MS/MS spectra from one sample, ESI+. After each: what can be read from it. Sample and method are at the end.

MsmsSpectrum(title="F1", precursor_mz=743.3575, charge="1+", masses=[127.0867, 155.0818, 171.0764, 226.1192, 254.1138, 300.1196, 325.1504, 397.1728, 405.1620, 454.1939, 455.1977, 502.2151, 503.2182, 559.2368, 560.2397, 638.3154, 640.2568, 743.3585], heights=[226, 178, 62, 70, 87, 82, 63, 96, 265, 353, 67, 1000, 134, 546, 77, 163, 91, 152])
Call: Small ions: 171.0764 C7H11N2O3+, 155.0818 C7H11N2O2+, 127.0867 C6H11N2O+. Formula: undetermined. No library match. RT 1.2 min.

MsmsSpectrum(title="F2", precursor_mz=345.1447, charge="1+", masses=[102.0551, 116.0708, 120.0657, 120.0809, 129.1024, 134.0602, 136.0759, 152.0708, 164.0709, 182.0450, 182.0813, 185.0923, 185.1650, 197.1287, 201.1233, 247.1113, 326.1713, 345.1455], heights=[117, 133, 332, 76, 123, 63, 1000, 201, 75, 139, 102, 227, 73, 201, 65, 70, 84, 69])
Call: Fragments: 197.1287 C10H17N2O2+, 185.0923 C8H13N2O3+, 136.0759 C8H10NO+, 120.0657 C4H10NO3+. Likely Tyr-Tyr, NC(Cc1ccc(O)cc1)C(=O)NC(Cc1ccc(O)cc1)C(=O)O or a close isomer (C18H20N2O5, [M+H]+). Likely class: Carboxylic acids and derivatives. RT 1.8 min.
Candidates for C18H20N2O5 [M+H]+, with the chance of each: Tyr-Tyr, NC(Cc1ccc(O)cc1)C(=O)NC(Cc1ccc(O)cc1)C(=O)O, p=32%; NC(Cc1ccccc1)C(=O)NC(Cc1ccc(O)c(O)c1)C(=O)O, p=5%; NC(Cc1ccc(O)cc1)C(=O)OC(=O)C(N)Cc1ccc(O)cc1, p=3%; NC(Cc1ccc(OC(=O)C(N)Cc2ccc(O)cc2)cc1)C(=O)O, p=3%; not listed, p=57%

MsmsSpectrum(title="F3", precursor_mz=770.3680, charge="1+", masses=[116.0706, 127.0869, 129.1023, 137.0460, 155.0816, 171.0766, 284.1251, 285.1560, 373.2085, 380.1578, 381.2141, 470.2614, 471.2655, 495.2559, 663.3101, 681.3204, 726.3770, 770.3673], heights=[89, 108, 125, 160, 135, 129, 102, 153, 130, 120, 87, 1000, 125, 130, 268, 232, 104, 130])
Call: Losses from the precursor: CO2 to 726.3770. Small ions: 171.0766 C7H11N2O3+, 155.0816 C7H11N2O2+, 137.0460 C5H5N4O+. Formula: undetermined. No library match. RT 1.9 min.

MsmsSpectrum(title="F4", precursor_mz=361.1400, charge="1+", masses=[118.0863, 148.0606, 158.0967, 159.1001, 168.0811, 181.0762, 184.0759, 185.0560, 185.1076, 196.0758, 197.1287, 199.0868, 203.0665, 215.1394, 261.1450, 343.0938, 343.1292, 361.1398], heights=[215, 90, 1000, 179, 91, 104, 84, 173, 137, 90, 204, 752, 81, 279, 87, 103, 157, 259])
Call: Losses from the precursor: H2O to 343.1292, C6H10O5 to 199.0868, C6H8O6 to 185.1076, C6H12O6 to 181.0762. Assigned ions: 199.0868 C12H11N2O+, 197.1287 C10H17N2O2+, 158.0967 C11H12N+, 118.0863 C5H12NO2+. C18H21N2O6+; most likely C18H20N2O6 as [M+H]+. No structure assigned. RT 2.0 min.

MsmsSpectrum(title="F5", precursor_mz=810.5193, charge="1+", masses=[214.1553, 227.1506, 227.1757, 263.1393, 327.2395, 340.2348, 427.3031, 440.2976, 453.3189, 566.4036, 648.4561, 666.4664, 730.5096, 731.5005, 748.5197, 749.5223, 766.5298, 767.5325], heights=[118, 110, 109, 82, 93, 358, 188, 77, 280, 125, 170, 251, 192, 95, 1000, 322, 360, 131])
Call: Losses from the precursor: CO2 to 766.5298. Formula: undetermined. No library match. RT 2.1 min.

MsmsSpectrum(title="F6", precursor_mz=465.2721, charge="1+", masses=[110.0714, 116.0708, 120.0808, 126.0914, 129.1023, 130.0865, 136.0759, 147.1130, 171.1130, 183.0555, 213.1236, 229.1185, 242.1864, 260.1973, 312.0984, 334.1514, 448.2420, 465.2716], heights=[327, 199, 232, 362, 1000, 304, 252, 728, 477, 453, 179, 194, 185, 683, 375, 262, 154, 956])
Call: Small ions: 171.1130 C8H15N2O2+, 147.1130 C6H15N2O2+, 129.1023 C6H13N2O+. Tentative formulas, best first: C23H37N4O6+, score 0.37. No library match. RT 2.3 min.

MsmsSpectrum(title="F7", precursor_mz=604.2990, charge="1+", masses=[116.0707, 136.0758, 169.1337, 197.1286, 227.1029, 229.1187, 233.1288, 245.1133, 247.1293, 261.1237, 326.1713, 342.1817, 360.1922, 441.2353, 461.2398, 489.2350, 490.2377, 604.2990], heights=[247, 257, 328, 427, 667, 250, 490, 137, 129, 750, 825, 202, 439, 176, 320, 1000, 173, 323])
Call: Fragment formulas: 489.2350 C24H33N4O7+, 326.1713 C15H24N3O5+, 261.1237 C14H17N2O3+. Likely beta-casochemotide-1, CC(C)C(NC(=O)C1CCCN1C(=O)C(N)Cc1ccc(O)cc1)C(=O)NC(CCC(=O)O)C(=O)N1CCCC1C(=O)O or a close isomer (C29H41N5O9, [M+H]+). Likely class: Polypeptides. RT 2.3 min.
Candidates for C29H41N5O9 [M+H]+, with the chance of each: beta-casochemotide-1, CC(C)C(NC(=O)C1CCCN1C(=O)C(N)Cc1ccc(O)cc1)C(=O)NC(CCC(=O)O)C(=O)N1CCCC1C(=O)O, p=73%; not listed, p=27%

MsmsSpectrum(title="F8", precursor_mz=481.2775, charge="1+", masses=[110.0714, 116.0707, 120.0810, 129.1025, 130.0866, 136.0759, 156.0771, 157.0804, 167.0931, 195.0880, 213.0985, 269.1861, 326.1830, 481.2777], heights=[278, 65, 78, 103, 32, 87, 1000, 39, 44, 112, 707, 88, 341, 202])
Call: Ion formula probably C22H37N6O6+. Another ion of the same compound would help confirm this. RT 2.4 min.

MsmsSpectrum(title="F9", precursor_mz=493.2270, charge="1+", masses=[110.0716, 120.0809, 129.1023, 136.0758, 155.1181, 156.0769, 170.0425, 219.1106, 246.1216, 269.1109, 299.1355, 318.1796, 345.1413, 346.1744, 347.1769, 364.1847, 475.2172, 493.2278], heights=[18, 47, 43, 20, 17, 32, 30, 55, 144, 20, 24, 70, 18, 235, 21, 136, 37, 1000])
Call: Losses from the precursor: H2O to 475.2172, C5H7NO3 to 364.1847. C21H34N4NaO8+; most likely C21H34N4O8 as [M+Na]+. No structure assigned. Another ion of the same compound would help confirm this. RT 2.4 min.

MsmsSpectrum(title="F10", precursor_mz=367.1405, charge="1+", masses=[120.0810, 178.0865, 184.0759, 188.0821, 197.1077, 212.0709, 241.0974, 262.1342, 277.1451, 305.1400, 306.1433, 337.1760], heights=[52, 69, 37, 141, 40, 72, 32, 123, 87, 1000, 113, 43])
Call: Tentative formulas, best first: C19H19N4O4+, score 0.82. The first would be C19H18N4O4 as [M+H]+. If C19H19N4O4+: fragments: 305.1400 C18H17N4O+, 277.1451 C17H17N4+, 262.1342 C17H16N3+, 212.0709 C13H10NO2+, 188.0821 C10H10N3O+, 178.0865 C10H12NO2+. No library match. RT 2.5 min.

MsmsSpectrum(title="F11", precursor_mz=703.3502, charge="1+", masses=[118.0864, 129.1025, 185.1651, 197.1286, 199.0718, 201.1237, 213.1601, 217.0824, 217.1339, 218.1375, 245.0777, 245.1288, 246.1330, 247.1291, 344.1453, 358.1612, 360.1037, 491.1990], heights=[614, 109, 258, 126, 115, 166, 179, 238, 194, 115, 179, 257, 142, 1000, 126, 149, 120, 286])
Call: Fragment formulas: 491.1990 C19H31N4O11+, 247.1291 C10H19N2O5+, 118.0864 C5H12NO2+. Ion formula probably C30H51N6O13+. RT 2.7 min.

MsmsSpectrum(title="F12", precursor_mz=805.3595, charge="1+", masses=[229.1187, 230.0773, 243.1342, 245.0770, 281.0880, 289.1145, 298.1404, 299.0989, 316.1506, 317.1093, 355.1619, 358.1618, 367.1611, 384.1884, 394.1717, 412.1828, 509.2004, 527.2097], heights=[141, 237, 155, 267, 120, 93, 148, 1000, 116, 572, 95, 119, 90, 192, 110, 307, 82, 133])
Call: Formula: undetermined. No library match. RT 2.7 min.

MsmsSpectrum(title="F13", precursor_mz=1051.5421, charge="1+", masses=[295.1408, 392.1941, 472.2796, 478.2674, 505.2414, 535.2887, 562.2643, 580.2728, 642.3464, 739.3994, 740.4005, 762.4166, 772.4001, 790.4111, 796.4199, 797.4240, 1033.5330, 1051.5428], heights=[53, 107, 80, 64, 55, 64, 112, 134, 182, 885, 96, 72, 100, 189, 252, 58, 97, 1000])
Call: Losses from the precursor: H2O to 1033.5330. Formula: undetermined. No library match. RT 2.7 min.

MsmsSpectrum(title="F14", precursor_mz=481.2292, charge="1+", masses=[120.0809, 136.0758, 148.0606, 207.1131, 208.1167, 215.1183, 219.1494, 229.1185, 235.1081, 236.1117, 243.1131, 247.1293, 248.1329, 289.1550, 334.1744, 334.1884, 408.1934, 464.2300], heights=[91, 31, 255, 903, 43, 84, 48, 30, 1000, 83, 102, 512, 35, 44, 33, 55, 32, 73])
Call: Small ions: 148.0606 C5H10NO4+, 120.0809 C8H10N+. Tentative formulas, best first: C22H33N4O8+, score 0.17. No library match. RT 2.8 min.

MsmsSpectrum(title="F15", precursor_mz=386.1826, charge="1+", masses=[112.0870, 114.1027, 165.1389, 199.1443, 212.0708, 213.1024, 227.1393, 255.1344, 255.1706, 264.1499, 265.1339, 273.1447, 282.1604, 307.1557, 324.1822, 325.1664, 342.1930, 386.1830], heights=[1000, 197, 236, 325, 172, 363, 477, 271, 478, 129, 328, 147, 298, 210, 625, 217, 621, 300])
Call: Losses from the precursor: CO2 to 342.1930. Small ions: 165.1389 C10H17N2+, 114.1027 C5H12N3+, 112.0870 C5H10N3+. Tentative formulas, best first: C19H24N5O4+, score 0.45. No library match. RT 3.0 min.

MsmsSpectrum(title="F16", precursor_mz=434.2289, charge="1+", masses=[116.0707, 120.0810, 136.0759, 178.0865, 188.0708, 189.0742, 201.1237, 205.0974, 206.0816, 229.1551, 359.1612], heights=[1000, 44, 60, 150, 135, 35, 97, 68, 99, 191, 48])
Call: Fragments: 229.1551 C11H21N2O3+, 188.0708 C11H10NO2+, 178.0865 C10H12NO2+, 116.0707 C5H10NO2+. C22H32N3O6+; most likely C22H31N3O6 as [M+H]+. No structure assigned. Likely class: Carboxylic acids and derivatives. RT 3.2 min.

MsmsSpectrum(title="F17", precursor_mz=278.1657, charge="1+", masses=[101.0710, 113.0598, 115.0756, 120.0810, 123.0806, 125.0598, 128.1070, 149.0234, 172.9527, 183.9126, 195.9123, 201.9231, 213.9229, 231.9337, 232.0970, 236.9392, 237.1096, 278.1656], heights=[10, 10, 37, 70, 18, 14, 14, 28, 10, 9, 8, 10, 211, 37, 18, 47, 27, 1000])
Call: Small ions: 120.0810 C8H10N+. Possible markers: 120.0810 (phenylalanine immonium). Formula: undetermined. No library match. RT 3.6 min.

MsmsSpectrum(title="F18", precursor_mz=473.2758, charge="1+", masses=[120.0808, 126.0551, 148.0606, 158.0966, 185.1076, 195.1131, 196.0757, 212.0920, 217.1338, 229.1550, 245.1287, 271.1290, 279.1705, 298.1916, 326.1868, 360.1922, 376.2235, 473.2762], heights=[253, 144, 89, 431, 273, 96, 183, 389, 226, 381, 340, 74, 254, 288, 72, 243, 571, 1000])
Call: Ion formula probably C25H37N4O5+. A better scan would help confirm this. RT 3.8 min.

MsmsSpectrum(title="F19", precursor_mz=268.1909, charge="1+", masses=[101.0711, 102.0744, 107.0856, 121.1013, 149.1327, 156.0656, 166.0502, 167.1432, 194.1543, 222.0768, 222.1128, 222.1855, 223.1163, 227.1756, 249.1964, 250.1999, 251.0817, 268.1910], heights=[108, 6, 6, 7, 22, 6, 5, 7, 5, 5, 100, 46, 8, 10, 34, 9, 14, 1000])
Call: Losses from the precursor: CH2O2 to 222.1855. Small ions: 167.1432 C11H19O+, 149.1327 C11H17+, 121.1013 C9H13+. Formula: undetermined. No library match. RT 4.0 min.

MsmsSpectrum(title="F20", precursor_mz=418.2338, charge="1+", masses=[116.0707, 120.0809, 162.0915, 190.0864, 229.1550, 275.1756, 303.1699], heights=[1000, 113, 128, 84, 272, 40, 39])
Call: C22H32N3O5+; most likely C22H31N3O5 as [M+H]+. No structure assigned. Likely class: Polypeptides. A better scan would help confirm this. RT 4.1 min.

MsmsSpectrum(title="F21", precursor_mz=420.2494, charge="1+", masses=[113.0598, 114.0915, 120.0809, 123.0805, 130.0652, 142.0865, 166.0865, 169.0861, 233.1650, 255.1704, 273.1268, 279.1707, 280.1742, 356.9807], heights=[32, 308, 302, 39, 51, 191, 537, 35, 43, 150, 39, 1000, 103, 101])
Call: Ion formula probably C22H34N3O5+. Another ion of the same compound would help confirm this. RT 4.3 min.

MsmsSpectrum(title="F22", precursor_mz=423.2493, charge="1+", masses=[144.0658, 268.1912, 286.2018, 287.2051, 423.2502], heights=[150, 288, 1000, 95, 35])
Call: Small ions: 144.0658 C6H10NO3+. Tentative formulas, best first: C22H35N2O6+, score 0.79. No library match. RT 4.3 min.

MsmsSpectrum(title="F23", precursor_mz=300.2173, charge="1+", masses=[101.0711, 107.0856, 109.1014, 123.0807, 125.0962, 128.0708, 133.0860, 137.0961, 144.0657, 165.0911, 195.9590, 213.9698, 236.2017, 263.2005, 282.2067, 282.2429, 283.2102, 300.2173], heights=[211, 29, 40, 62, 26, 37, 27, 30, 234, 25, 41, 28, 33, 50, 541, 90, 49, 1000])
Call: Losses from the precursor: H2O to 282.2067. Peaks explained: 282.2067 C16H28NO3+, 236.2017 C15H26NO+, 144.0657 C6H10NO3+, 128.0708 C6H10NO2+, 123.0807 C8H11O+, 109.1014 C8H13+. Ion formula probably C16H30NO4+. RT 4.6 min.

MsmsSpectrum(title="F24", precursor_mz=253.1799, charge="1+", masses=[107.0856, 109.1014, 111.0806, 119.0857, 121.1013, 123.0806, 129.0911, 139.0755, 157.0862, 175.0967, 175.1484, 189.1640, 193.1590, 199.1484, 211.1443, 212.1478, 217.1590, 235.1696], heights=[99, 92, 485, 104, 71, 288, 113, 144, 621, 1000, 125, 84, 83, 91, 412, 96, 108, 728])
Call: Losses from the precursor: H2O to 235.1696, 2 H2O to 217.1590. C15H25O3+; most likely C15H24O3 as [M+H]+. No structure assigned. RT 4.8 min.

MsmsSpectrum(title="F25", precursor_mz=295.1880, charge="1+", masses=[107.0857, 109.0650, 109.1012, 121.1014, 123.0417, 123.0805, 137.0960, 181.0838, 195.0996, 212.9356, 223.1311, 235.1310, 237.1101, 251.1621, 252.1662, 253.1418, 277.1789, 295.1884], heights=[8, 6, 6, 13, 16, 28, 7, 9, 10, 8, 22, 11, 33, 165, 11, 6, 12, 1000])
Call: Peaks explained: 251.1621 C13H24NaO3+, 237.1101 C11H18NaO4+, 123.0805 C8H11O+. Ion formula probably C15H28NaO4+. RT 5.2 min.

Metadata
Sample origin: Mucilaginibacter sp. OK098
Acquired on: Q Exactive
Preparation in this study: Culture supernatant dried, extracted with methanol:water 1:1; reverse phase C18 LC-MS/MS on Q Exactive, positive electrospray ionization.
Strain: Mucilaginibacter sp. OK098
Method: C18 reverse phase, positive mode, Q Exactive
Material: culture supernatant
Extract: methanol-water (1:1)
Medium: R2A
Project: Populus trees 153 microbial isolates
